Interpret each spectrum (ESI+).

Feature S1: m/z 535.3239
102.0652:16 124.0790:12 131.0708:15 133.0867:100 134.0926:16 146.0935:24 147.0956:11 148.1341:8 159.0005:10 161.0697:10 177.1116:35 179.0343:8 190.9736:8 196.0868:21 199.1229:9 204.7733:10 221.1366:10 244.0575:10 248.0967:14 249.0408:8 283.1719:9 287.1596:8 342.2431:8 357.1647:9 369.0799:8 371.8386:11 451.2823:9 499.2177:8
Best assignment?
Small ions: 148.1341 C7H18NO2+, 133.0867 C6H13O3+, 102.0652 C3H8N3O+. Formula: undetermined. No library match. Eluted at 246 s.

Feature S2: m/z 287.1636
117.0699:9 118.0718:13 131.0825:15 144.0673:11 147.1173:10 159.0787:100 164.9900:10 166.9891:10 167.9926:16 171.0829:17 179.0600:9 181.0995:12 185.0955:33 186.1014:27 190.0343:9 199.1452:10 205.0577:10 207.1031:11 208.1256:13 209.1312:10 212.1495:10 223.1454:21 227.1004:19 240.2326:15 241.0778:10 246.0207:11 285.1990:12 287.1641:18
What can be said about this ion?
Best ion formula, uncertain: C18H23O3+. Some main peaks are unassigned, so the spectrum may be mixed. Eluted at 317 s.

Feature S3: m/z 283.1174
97.0638:17[C6H9O+] 109.1014:7[C8H13+] 119.0495:100[C8H7O+] 119.0870:11 120.0521:24 122.1501:7 135.0757:5 142.9903:6 145.0919:5 149.1378:15 155.0863:7[C12H11+] 157.0607:9 157.0994:5 159.0302:10[C6H7O5+] 165.9763:5 167.9938:22 168.9803:6 177.1236:5 198.8830:6 208.1327:11 211.1427:7 224.0190:8 224.0775:5 229.2211:7 235.1469:4 236.2017:17 246.0477:5 251.0704:5
Best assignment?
Best ion formula, uncertain: C14H19O6+. Confidence 0.66. Eluted at 285 s.

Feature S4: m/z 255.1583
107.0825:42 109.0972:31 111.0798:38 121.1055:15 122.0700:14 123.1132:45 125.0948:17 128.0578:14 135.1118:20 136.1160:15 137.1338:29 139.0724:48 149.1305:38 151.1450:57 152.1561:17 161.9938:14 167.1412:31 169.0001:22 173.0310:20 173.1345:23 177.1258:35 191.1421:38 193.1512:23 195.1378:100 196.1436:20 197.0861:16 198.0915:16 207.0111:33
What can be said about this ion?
Best ion formula, uncertain: C14H23O4+. Some main peaks are unassigned, so the spectrum may be mixed. Eluted at 284 s.

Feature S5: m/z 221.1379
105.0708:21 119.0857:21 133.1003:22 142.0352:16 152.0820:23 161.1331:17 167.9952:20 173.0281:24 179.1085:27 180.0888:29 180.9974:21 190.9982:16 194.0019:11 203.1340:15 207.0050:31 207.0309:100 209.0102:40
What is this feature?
Small ions: 161.1331 C12H17+, 119.0857 C9H11+, 105.0708 C8H9+. Formula: undetermined. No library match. Eluted at 281 s.

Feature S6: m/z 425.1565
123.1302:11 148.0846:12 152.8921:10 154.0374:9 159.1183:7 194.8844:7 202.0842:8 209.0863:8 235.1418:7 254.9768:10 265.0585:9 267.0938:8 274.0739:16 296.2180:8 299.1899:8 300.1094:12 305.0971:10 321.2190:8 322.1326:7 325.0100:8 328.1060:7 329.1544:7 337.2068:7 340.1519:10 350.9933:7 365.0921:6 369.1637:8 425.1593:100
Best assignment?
Small ions: 159.1183 C12H15+. Formula: undetermined. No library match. Eluted at 286 s.

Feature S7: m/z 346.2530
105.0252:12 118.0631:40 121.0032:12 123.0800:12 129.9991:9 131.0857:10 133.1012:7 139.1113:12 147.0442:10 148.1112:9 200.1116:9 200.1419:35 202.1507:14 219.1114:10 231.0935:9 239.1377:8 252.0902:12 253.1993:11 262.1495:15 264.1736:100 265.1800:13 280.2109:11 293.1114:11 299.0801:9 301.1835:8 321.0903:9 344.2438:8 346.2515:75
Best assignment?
Best ion formula, uncertain: C25H32N+. Eluted at 321 s.

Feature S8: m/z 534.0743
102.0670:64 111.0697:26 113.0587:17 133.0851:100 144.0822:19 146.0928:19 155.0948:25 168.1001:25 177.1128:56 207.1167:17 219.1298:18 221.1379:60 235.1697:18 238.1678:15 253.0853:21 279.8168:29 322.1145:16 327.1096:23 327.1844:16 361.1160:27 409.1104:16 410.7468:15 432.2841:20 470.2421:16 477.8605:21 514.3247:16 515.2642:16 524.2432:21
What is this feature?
Small ions: 144.0822 C10H10N+. Formula: undetermined. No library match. Eluted at 259 s.

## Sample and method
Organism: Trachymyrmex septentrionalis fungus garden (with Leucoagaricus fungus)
Instrument: maXis
Study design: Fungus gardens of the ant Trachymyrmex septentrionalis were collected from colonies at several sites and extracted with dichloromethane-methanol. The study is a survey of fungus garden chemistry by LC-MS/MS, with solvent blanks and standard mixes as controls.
Extract: dichloromethane-methanol 2:1
Material: fungus garden
Latitude and longitude as deposited: 34.92 N, 79.35 W
Method: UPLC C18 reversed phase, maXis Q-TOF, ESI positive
Health: healthy
Setting: North Carolina (colony collection site)
Study: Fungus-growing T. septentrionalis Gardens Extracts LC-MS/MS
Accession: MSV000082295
